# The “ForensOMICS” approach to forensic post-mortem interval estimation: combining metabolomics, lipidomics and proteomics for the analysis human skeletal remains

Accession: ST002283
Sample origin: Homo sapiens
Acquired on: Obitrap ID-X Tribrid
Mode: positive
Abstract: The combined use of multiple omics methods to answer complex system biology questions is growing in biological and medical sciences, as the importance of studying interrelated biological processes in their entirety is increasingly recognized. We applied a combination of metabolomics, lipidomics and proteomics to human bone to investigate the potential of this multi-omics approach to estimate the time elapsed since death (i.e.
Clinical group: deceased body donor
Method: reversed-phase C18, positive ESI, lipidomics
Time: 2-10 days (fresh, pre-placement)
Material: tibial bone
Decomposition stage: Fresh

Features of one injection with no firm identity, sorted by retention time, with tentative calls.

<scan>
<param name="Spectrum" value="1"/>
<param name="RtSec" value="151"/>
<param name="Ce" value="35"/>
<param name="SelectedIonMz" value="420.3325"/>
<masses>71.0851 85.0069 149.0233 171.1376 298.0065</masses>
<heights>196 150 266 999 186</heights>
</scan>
Tentative composition C22H46NO6+. A better scan would help confirm this.
Peak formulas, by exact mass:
171.1376: C10H19O2+
71.0851: C5H11+
Candidates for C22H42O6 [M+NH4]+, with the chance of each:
Triethylene glycol bis(2-ethylhexanoate), CCCCC(CC)C(=O)OCCOCCOCCOC(=O)C(CC)CCCC, p=7%
Span 40, CCCCCCCCCCCCCCCC(=O)OCC(O)C1OCC(O)C1O, p=4%
other, p=89%

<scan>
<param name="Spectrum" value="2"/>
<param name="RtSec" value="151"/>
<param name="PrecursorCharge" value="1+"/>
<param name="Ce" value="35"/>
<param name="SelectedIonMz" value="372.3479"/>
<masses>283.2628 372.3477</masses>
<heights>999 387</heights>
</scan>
Tentatively 2-hexadecanoyloxyethyl-(2-hydroxyethyl)-dimethylazanium, CCCCCCCCCCCCCCCC(=O)OCC[N+](C)(C)CCO or a related isomer (C22H46NO3, [M]+).
Peak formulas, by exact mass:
372.3477: precursor
283.2628: C18H35O2+
Candidates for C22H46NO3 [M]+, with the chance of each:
2-hexadecanoyloxyethyl-(2-hydroxyethyl)-dimethylazanium, CCCCCCCCCCCCCCCC(=O)OCC[N+](C)(C)CCO, p=67%
other, p=33%

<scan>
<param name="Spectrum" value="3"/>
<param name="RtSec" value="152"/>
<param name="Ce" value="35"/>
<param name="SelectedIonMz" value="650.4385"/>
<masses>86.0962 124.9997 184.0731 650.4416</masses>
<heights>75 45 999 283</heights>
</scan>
Low-mass fragments fit 86.0962 C5H12N+.

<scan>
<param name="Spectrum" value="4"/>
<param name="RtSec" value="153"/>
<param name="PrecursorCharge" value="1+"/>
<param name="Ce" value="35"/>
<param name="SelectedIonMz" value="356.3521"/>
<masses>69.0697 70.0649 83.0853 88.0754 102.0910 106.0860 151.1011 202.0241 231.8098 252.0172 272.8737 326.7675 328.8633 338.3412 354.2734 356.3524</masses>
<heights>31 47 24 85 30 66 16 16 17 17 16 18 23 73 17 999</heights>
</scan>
Tentatively n-oleyldiethanolamine, CCCCCCCCC=CCCCCCCCCN(CCO)CCO or a related isomer (C22H45NO2, [M+H]+).
Peak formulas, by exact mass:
356.3524: precursor
338.3412: C22H44NO+
106.0860: C4H12NO2+
102.0910: C5H12NO+
88.0754: C4H10NO+
83.0853: C6H11+
70.0649: C4H8N+
69.0697: C5H9+
Candidates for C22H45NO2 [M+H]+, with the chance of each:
n-oleyldiethanolamine, CCCCCCCCC=CCCCCCCCCN(CCO)CCO, p=68%
other, p=32%

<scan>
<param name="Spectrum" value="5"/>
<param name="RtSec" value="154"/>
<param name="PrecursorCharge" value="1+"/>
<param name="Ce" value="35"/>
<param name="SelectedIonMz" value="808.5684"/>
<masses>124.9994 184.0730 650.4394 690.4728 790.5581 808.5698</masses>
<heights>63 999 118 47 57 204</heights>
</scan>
Likely formula C42H82NO11P ([M+H]+, ion C42H83NO11P+). Class: Glycerophospholipids.
Peak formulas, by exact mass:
808.5698: precursor
790.5581: C42H81NO10P+
650.4394: C33H65NO9P+
184.0730: C5H15NO4P+
124.9994: C2H6O4P+
Candidates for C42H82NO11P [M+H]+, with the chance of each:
CCCCCCCCCCCCCCCC(=O)OCC(COP(=O)([O-])OCC[N+](C)(C)C)OC(=O)CCCCCCCC1OOC(CCCCCCCC)O1, p=44%
other, p=56%

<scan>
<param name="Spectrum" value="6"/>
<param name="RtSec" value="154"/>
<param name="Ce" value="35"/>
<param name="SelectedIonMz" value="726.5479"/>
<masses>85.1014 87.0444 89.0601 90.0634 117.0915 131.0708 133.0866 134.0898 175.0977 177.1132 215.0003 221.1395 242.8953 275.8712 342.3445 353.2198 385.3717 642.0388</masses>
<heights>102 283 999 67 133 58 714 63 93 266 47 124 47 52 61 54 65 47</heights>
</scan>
Low-mass fragments fit 89.0601 C4H9O2+, 87.0444 C4H7O2+, 85.1014 C6H13+. Commonly read as 89.0601 (polyethylene glycol unit), though other structures fit. The spectrum may be mixed.

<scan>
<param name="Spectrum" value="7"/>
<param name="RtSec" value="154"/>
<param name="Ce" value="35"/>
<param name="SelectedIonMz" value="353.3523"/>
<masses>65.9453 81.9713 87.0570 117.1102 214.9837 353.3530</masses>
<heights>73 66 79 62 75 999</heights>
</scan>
Ion formula C22H45N2O+; adduct and structure open. A better scan would help confirm this.

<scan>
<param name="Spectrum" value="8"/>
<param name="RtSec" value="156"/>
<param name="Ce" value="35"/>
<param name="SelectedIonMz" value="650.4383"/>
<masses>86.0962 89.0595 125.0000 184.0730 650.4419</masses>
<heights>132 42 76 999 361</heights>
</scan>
Tentatively the lipid PC 25:1;O (C33H65NO9P, [M]+).
Peak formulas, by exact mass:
650.4419: precursor
184.0730: C5H15NO4P+
125.0000: C2H6O4P+
86.0962: C5H12N+

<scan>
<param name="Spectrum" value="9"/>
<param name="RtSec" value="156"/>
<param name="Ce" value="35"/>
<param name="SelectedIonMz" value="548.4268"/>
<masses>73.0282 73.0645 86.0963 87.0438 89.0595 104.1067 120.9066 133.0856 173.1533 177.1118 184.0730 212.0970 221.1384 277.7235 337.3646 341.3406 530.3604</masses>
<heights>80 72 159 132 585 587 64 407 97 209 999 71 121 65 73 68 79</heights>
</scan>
Low-mass fragments fit 173.1533 C10H21O2+, 133.0856 C6H13O3+, 104.1067 C5H14NO+, 89.0595 C4H9O2+, 87.0438 C4H7O2+, 86.0963 C5H12N+, 73.0645 C4H9O+, 73.0282 C3H5O2+. Commonly read as 133.0856 (polyethylene glycol unit), 104.1067 (choline), 89.0595 (polyethylene glycol unit), though other structures fit. The spectrum may be mixed.

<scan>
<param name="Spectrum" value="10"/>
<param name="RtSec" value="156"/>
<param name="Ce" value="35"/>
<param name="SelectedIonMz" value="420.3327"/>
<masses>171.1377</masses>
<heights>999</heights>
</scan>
[M+NH4]+ of C22H42O6; best candidate, uncertain: Triethylene glycol bis(2-ethylhexanoate), CCCCC(CC)C(=O)OCCOCCOCCOC(=O)C(CC)CCCC.
Peak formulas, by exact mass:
171.1377: C10H19O2+
Candidates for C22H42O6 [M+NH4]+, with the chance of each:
Triethylene glycol bis(2-ethylhexanoate), CCCCC(CC)C(=O)OCCOCCOCCOC(=O)C(CC)CCCC, p=60%
other, p=40%

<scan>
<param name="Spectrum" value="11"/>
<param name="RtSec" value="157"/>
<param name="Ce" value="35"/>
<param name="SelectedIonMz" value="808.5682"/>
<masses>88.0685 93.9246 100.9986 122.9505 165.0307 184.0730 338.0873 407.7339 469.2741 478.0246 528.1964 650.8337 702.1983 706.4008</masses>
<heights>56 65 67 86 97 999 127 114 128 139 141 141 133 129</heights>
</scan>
Likely formula C42H82NO11P ([M+H]+, ion C42H83NO11P+).

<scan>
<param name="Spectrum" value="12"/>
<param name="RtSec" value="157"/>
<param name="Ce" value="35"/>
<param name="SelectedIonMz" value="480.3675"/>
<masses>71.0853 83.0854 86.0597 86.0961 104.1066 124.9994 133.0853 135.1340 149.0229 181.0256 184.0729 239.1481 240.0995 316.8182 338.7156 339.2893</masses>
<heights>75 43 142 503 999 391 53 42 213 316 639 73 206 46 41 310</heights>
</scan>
Low-mass fragments fit 133.0853 C6H13O3+, 104.1066 C5H14NO+, 86.0961 C5H12N+, 86.0597 C4H8NO+, 71.0853 C5H11+. Commonly read as 104.1066 (choline), though other structures fit. The spectrum may be mixed.

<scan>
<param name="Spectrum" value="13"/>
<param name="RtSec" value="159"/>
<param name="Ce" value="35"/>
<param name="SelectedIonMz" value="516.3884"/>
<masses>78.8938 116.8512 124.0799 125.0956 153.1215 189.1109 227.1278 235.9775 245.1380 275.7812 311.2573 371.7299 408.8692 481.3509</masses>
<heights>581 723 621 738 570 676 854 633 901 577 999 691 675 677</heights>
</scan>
Tentative composition C28H54NO7+. A better scan would help confirm this.

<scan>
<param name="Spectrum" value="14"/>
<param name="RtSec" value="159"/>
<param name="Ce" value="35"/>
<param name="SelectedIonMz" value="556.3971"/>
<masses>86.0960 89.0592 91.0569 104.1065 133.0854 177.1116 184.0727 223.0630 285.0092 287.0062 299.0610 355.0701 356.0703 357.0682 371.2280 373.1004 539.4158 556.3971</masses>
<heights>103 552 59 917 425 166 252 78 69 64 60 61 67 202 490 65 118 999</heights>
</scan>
Low-mass fragments fit 133.0854 C6H13O3+, 104.1065 C5H14NO+, 89.0592 C4H9O2+, 86.0960 C5H12N+. Commonly read as 133.0854 (polyethylene glycol unit), 104.1065 (choline), 89.0592 (polyethylene glycol unit), though other structures fit. The spectrum may be mixed.

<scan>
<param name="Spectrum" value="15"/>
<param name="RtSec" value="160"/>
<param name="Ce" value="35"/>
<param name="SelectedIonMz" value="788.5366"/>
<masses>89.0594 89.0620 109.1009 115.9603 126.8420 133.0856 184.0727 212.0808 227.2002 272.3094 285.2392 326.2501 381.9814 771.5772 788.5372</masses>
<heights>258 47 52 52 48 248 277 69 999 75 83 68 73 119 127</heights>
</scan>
Likely formula C38H74O15 ([M+NH4]+, ion C38H78NO15+).
Peak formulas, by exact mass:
788.5372: precursor
227.2002: C14H27O2+
184.0727: C9H12O4+•
133.0856: C6H13O3+
109.1009: C8H13+
89.0594: C4H9O2+
Candidates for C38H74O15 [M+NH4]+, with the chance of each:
CCCCCCCCCCCC(=O)OCCOCCOCCOCCOCCOCCOCCOCCOCCOCCOCCOCCOC(C)=O, p=13%
CCCCCCCCCCCC(=O)OCCOCCOCCOCCOCCOCCOCCOCCOCCOCCOCCOCCC(=O)OC, p=6%
other, p=81%

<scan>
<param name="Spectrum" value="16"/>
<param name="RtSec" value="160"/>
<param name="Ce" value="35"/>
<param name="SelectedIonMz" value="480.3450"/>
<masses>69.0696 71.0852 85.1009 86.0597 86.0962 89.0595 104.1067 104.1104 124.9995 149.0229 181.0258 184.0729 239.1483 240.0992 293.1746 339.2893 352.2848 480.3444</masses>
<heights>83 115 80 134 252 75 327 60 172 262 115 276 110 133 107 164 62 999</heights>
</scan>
Likely formula C24H50NO6P ([M+H]+, ion C24H51NO6P+). Class: Glycerophospholipids. The spectrum may be mixed.
Peak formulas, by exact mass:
480.3444: precursor
352.2848: C21H38NO3+
339.2893: C21H39O3+
240.0992: C8H19NO5P+
184.0729: C5H15NO4P+
181.0258: C5H10O5P+
149.0229: C8H5O3+
124.9995: C2H6O4P+
104.1067: C5H14NO+
86.0962: C5H12N+
86.0597: C4H8NO+
85.1009: C6H13+
71.0852: C5H11+
69.0696: C5H9+

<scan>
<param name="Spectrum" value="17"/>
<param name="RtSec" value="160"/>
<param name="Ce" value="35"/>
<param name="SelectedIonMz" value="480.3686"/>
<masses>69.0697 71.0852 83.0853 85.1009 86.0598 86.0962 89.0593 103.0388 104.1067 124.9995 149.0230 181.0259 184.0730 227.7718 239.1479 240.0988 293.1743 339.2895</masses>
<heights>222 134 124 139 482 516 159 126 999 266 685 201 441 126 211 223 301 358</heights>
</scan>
Low-mass fragments fit 104.1067 C5H14NO+, 103.0388 C4H7O3+, 89.0593 C4H9O2+, 86.0962 C5H12N+, 86.0598 C4H8NO+, 85.1009 C6H13+, 83.0853 C6H11+, 71.0852 C5H11+, 69.0697 C5H9+. Commonly read as 104.1067 (choline), 89.0593 (polyethylene glycol unit), though other structures fit. The spectrum may be mixed.

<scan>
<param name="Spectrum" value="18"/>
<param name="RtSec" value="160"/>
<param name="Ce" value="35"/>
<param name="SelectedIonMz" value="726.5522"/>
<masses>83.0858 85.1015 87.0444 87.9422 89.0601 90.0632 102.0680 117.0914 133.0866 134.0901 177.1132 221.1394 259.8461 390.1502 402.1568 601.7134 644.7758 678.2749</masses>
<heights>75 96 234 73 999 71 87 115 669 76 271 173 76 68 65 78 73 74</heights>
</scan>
Low-mass fragments fit 89.0601 C4H9O2+, 87.0444 C4H7O2+, 85.1015 C6H13+, 83.0858 C6H11+. Commonly read as 89.0601 (polyethylene glycol unit), though other structures fit. The spectrum may be mixed.

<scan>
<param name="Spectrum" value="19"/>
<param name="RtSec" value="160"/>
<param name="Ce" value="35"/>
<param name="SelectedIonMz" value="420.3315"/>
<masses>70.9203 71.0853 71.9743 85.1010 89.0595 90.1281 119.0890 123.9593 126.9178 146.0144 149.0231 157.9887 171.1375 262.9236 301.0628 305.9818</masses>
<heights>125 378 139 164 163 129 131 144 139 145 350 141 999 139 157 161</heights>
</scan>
Tentative composition C22H46NO6+.

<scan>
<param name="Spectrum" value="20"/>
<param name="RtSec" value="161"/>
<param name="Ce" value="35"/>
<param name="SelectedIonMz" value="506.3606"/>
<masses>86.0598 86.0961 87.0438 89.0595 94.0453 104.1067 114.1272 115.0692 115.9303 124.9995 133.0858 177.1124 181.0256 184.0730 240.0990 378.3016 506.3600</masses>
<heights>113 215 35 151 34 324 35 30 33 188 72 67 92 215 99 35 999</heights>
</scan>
Probably LPC O-18:2, C26H52NO6P, as [M+H]+. The spectrum may be mixed.
Peak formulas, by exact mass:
506.3600: precursor
240.0990: C8H19NO5P+
184.0730: C5H15NO4P+
181.0256: C5H10O5P+
124.9995: C2H6O4P+
114.1272: C7H16N+
104.1067: C5H14NO+
87.0438: C4H7O2+
86.0961: C5H12N+
86.0598: C4H8NO+

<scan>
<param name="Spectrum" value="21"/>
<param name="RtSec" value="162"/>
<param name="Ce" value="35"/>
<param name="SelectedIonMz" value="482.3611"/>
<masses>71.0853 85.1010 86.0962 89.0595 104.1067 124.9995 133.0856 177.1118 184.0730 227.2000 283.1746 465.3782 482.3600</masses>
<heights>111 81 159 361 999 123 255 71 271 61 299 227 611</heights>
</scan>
Tentatively the lipid LPC O-16:0 (C24H52NO6P, [M+H]+). The spectrum may be mixed.
Peak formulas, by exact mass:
482.3600: precursor
227.2000: C14H27O2+
184.0730: C5H15NO4P+
124.9995: C2H6O4P+
104.1067: C5H14NO+
86.0962: C5H12N+
85.1010: C6H13+
71.0853: C5H11+

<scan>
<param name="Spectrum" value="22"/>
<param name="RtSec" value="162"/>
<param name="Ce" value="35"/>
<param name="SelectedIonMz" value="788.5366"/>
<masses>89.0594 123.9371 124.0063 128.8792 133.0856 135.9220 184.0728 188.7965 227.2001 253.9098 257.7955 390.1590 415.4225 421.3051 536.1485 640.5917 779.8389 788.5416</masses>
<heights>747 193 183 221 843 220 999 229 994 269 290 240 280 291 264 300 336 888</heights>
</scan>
Low-mass fragments fit 133.0856 C6H13O3+, 89.0594 C4H9O2+. Commonly read as 133.0856 (polyethylene glycol unit), 89.0594 (polyethylene glycol unit), though other structures fit.

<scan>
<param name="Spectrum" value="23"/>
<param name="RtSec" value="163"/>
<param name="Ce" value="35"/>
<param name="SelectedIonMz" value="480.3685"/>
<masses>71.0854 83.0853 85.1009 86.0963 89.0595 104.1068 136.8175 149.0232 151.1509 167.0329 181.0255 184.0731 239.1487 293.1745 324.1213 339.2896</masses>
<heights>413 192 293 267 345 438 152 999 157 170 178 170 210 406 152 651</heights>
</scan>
Tentative composition C28H50NO5+. A better scan would help confirm this.
Peak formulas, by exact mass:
339.2896: C21H39O3+
293.1745: C17H25O4+
184.0731: C9H12O4+•
167.0329: C8H7O4+
149.0232: C8H5O3+
85.1009: C6H13+
83.0853: C6H11+
71.0854: C5H11+

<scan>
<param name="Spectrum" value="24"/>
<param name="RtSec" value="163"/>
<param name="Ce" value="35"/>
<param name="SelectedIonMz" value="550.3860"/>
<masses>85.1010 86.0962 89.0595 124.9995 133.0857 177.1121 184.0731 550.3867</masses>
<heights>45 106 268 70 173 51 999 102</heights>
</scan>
Probably LPC 20:1 or its isomer PC O-20:1, C28H56NO7P, as [M+H]+. The spectrum may be mixed.
Peak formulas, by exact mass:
550.3867: precursor
184.0731: C5H15NO4P+
124.9995: C2H6O4P+
86.0962: C5H12N+
85.1010: C6H13+

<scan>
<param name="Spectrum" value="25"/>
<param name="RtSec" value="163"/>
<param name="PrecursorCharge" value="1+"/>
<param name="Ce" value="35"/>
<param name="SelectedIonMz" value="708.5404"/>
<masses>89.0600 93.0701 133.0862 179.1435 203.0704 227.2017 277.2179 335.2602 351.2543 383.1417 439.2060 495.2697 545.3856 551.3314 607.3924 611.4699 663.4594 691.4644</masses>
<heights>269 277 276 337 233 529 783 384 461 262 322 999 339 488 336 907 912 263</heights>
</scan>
Low-mass fragments fit 93.0701 C7H9+, 89.0600 C4H9O2+. Commonly read as 89.0600 (polyethylene glycol unit), though other structures fit.
